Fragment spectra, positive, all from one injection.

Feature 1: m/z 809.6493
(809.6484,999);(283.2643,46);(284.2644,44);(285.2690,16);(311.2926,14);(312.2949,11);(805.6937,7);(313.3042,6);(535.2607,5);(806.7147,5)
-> Best ion formula, uncertain: C46H90NaO9+. Another ion of the same compound would help confirm this. Observed at 9.3 min.

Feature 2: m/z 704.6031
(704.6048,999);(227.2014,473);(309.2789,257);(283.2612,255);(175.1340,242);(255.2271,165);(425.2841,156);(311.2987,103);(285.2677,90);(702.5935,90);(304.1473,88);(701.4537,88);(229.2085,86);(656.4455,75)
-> Not annotated. Observed at 9.6 min.

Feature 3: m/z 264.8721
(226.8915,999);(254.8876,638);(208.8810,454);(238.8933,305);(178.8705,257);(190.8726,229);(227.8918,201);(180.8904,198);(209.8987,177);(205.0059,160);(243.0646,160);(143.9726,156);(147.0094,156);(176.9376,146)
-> Reads as inorganic or metal-containing ion. Confidence 0.65. Observed at 10.4 min.

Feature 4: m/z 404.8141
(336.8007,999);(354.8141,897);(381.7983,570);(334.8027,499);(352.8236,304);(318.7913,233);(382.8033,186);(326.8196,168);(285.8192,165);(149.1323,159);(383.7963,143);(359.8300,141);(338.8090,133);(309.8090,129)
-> Best ion formula, uncertain: C8H6Cl5O4S2+. A better scan would help confirm this. Observed at 10.5 min.

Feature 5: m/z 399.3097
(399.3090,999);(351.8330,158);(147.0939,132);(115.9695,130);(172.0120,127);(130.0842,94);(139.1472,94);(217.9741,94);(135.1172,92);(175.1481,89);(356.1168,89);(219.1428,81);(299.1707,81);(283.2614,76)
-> Fragments with one fitting formula: 139.1472 C10H19+. Observed at 12.0 min.

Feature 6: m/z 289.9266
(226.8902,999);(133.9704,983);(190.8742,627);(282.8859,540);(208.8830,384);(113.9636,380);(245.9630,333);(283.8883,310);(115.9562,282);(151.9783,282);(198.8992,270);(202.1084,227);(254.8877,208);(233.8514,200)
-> Reads as inorganic or metal-containing ion. Confidence 0.65. Observed at 12.7 min.

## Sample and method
Source: Homo sapiens
MS platform: maXis
Sample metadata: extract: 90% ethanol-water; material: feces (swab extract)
Dataset: AMG Veg 500 09222016
Keywords: fecal, American Gut, plant eaters
Repository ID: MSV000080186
